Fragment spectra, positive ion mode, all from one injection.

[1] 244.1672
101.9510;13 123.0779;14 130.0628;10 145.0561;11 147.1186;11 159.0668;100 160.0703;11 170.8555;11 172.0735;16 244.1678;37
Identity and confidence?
Tentative composition C16H22NO+. A better scan would help confirm this. It comes off at 303 s.

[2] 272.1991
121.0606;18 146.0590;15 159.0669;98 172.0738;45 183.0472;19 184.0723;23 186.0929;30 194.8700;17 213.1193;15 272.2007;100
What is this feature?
Likely 2-Nonylquinolin-4(1h)-One, CCCCCCCCCc1cc(=O)c2ccccc2[nH]1 or a close isomer (C18H25NO, [M+H]+). Some main peaks are unassigned, so the spectrum may be mixed. It comes off at 304 s.

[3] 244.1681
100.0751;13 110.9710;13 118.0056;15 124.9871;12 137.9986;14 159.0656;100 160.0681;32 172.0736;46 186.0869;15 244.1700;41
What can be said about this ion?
Tentative composition C16H22NO+. Some main peaks are unassigned, so the spectrum may be mixed. It comes off at 305 s.

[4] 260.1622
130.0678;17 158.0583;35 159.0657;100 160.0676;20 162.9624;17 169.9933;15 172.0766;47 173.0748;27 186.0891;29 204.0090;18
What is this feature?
Tentative composition C16H22NO2+. Some main peaks are unassigned, so the spectrum may be mixed. It comes off at 305 s.

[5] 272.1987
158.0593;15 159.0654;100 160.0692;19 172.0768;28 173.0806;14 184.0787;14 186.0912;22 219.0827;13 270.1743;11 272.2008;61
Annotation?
Tentative composition C18H26NO+. Some main peaks are unassigned, so the spectrum may be mixed. It comes off at 305 s.

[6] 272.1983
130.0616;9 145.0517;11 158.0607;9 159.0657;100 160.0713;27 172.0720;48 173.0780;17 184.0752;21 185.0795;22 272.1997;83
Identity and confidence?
Tentative composition C18H26NO+. Some main peaks are unassigned, so the spectrum may be mixed. It comes off at 315 s.

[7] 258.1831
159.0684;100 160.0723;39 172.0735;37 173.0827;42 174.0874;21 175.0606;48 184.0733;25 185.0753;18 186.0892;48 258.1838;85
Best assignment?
Tentative composition C17H24NO+. Some main peaks are unassigned, so the spectrum may be mixed. It comes off at 315 s.

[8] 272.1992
100.0737;11 159.0674;100(C10H9NO+•) 160.0687;16 172.0748;34(C11H10NO+) 173.0767;9 184.0750;28 185.0814;8 186.0893;17 214.1252;7 272.1996;76(C18H26NO+ precursor)
Identity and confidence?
Tentatively 2-Nonylquinolin-4(1h)-One, CCCCCCCCCc1cc(=O)c2ccccc2[nH]1 (C18H25NO, [M+H]+). Likely class: Quinolines and derivatives. It comes off at 318 s.
Possible structures for C18H25NO [M+H]+ (probability): 61% 2-Nonylquinolin-4(1h)-One, CCCCCCCCCc1cc(=O)c2ccccc2[nH]1; 4% 3-methyl-2-octyl-1H-quinolin-4-one, CCCCCCCCc1[nH]c2ccccc2c(=O)c1C; 35% other

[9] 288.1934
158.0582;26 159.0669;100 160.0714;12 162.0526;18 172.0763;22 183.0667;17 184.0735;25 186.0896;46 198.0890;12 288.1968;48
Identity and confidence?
Ion formula C18H26NO2+; adduct and structure open. A better scan would help confirm this. It comes off at 325 s.

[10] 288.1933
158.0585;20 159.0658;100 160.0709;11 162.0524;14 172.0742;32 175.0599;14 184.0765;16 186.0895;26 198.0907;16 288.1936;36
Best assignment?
Ion formula C18H26NO2+; adduct and structure open. A better scan would help confirm this. Some main peaks are unassigned, so the spectrum may be mixed. It comes off at 328 s.

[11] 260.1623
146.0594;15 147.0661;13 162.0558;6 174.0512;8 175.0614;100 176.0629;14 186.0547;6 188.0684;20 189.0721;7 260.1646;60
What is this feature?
Likely formula C16H21NO2 ([M+H]+, ion C16H22NO2+). It comes off at 331 s.

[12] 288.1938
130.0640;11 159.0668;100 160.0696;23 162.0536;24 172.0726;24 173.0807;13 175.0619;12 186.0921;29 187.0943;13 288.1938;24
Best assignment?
Ion formula C18H26NO2+; adduct and structure open. It comes off at 335 s.

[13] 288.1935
158.0598;15(C10H8NO+) 159.0674;100(C10H9NO+•) 160.0696;12 162.0546;24(C9H8NO2+) 172.0750;33(C11H10NO+) 173.0797;8 175.0614;9 176.0692;8 186.0904;45(C12H12NO+) 288.1954;41(C18H26NO2+ precursor)
Best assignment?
Ion formula C18H26NO2+; adduct and structure open. Likely class: Quinolines and derivatives. A better scan would help confirm this. It comes off at 336 s.

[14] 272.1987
130.0645;4(C9H8N+) 159.0670;91(C10H9NO+•) 160.0704;27 172.0746;35 173.0811;8 184.0748;10 185.0853;8 186.0875;6 270.1875;5 272.1997;100(C18H26NO+ precursor)
Best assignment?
Tentatively 2-Nonylquinolin-4(1h)-One, CCCCCCCCCc1cc(=O)c2ccccc2[nH]1 (C18H25NO, [M+H]+). It comes off at 342 s.
Possible structures for C18H25NO [M+H]+ (probability): 62% 2-Nonylquinolin-4(1h)-One, CCCCCCCCCc1cc(=O)c2ccccc2[nH]1; 4% 3-methyl-2-octyl-1H-quinolin-4-one, CCCCCCCCc1[nH]c2ccccc2c(=O)c1C; 34% other

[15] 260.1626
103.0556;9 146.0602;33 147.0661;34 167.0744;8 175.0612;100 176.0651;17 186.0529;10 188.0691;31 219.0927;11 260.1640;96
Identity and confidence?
Tentative composition C16H22NO2+. It comes off at 343 s.

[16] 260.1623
104.0494;11(C7H6N+) 130.0621;17 146.0593;18(C9H8NO+) 147.0665;16 175.0625;100 176.0645;44 188.0675;14 189.0749;15 256.7380;8 260.1624;48(C16H22NO2+ precursor)
What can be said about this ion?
[M+H]+ of C16H21NO2; a weak lead is 2-heptyl-3-hydroxy-4(1H)-Quinolone, CCCCCCCc1nc2ccccc2c(O)c1O or something close to it. Likely class: Quinolines and derivatives. It comes off at 346 s.
Possible structures for C16H21NO2 [M+H]+ (probability): 43% 2-heptyl-3-hydroxy-4(1H)-Quinolone, CCCCCCCc1nc2ccccc2c(O)c1O; 57% other

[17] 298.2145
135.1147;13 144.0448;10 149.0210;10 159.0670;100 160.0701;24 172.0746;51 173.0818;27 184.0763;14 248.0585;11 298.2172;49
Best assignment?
[M+H]+ of C20H27NO; a weak lead is CCCCCCCCC=CCc1cc(=O)c2ccccc2[nH]1 or something close to it. It comes off at 346 s.

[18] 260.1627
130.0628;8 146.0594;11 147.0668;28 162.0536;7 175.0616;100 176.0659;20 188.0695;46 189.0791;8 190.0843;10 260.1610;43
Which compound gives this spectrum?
Tentative composition C16H22NO2+. It comes off at 347 s.

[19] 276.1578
134.0993;6 137.0052;6 146.0612;13 147.0672;23(C9H9NO+•) 175.0623;100 176.0641;22 178.0502;8(C9H8NO3+ (C7H14 lost)) 188.0701;9 189.0722;18 202.0870;19(C12H12NO2+ (C4H10O lost))
Best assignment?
Likely formula C16H21NO3 ([M+H]+, ion C16H22NO3+). It comes off at 348 s.
Possible structures for C16H21NO3 [M+H]+ (probability): 10% 3-hydroxy-2-(7-hydroxyheptyl)-1H-quinolin-4-one, OCCCCCCCc1nc2ccccc2c(O)c1O (in silico); 90% other

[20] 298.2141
159.0670;100(C10H9NO+•) 160.0741;19 172.0753;88(C11H10NO+) 173.0802;17 184.0752;16(C12H10NO+) 185.0847;20 186.0886;16 200.8823;7 254.9054;7 298.2145;46(C20H28NO+ precursor)
Best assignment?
[M+H]+ of C20H27NO; a weak lead is CCCCCCCCC=CCc1cc(=O)c2ccccc2[nH]1 or something close to it. Likely class: Quinolines and derivatives. It comes off at 348 s.
Possible structures for C20H27NO [M+H]+ (probability): 50% CCCCCCCCC=CCc1cc(=O)c2ccccc2[nH]1; 6% 2-[(E)-dec-1-enyl]-1-methylquinolin-4-one, CCCCCCCCC=Cc1cc(=O)c2ccccc2n1C; 4% 2-octyl-1-prop-1-enylquinolin-4-one, CC=Cn1c(CCCCCCCC)cc(=O)c2ccccc21; 40% other

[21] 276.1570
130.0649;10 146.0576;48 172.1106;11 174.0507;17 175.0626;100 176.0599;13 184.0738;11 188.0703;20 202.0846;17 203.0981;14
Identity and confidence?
Tentative composition C16H22NO3+. It comes off at 349 s.

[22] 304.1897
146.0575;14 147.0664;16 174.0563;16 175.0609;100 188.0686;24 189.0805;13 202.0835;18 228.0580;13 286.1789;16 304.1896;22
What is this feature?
Tentative composition C18H26NO3+. Some main peaks are unassigned, so the spectrum may be mixed. It comes off at 350 s.

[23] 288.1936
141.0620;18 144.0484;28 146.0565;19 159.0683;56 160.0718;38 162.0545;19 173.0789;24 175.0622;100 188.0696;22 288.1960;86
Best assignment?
Tentative composition C18H26NO2+. Some main peaks are unassigned, so the spectrum may be mixed. It comes off at 350 s.

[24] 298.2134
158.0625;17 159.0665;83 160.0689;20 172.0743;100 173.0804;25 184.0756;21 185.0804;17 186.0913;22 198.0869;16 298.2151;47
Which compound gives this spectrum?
Ion formula C20H28NO+; adduct and structure open. A better scan would help confirm this. It comes off at 351 s.

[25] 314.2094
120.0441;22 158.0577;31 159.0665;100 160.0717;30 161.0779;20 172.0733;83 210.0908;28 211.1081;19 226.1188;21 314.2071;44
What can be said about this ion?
Tentative composition C20H28NO2+. Some main peaks are unassigned, so the spectrum may be mixed. It comes off at 351 s.

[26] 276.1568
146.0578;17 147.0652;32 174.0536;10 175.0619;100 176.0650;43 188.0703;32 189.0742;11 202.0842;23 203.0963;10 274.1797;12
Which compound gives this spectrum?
Tentative composition C16H22NO3+. It comes off at 352 s.

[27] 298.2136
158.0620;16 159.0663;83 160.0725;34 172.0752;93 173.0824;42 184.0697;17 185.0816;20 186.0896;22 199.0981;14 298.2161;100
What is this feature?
[M+H]+ of C20H27NO; a weak lead is CCCCCCCCC=CCc1cc(=O)c2ccccc2[nH]1 or something close to it. It comes off at 352 s.

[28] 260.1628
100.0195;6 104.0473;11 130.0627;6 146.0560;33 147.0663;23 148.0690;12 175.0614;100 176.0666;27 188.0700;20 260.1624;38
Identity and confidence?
Likely formula C16H21NO2 ([M+H]+, ion C16H22NO2+). It comes off at 353 s.

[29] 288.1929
130.0650;11(C9H8N+) 146.0627;12 147.0667;12 159.0677;12(C10H9NO+•) 172.0716;14 175.0629;100 188.0670;22 189.0788;19(C11H11NO2+•) 195.0842;11 288.1953;75(C18H26NO2+ precursor)
Best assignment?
Tentative composition C18H26NO2+. It comes off at 353 s.

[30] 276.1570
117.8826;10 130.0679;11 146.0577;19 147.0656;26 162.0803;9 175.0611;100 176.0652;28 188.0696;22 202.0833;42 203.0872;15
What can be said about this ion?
Tentative composition C16H22NO3+. Some main peaks are unassigned, so the spectrum may be mixed. It comes off at 353 s.

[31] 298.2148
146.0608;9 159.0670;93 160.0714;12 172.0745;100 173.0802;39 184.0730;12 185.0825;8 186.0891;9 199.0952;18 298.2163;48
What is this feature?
Ion formula C20H28NO+; adduct and structure open. It comes off at 353 s.

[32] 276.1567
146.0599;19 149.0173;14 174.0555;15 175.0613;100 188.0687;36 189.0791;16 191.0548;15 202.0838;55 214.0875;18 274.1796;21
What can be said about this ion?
Ion formula C16H22NO3+; adduct and structure open. A better scan would help confirm this. It comes off at 355 s.

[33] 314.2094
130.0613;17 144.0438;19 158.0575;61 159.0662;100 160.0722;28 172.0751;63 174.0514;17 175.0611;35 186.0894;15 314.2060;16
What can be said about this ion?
Likely formula C20H27NO2 ([M+H]+, ion C20H28NO2+). Some main peaks are unassigned, so the spectrum may be mixed. It comes off at 357 s.

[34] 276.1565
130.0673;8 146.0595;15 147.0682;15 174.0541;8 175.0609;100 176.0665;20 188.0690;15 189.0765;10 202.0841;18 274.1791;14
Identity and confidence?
Tentative composition C16H22NO3+. Some main peaks are unassigned, so the spectrum may be mixed. It comes off at 358 s.

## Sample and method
Species named by the depositors: Bacteria
Mass spectrometer: maXis
Sample: material: bacterial culture; method: maXis LC-MS/MS; health: cystic fibrosis; medium: ISP2
Project: CF sputum bacterial isolates
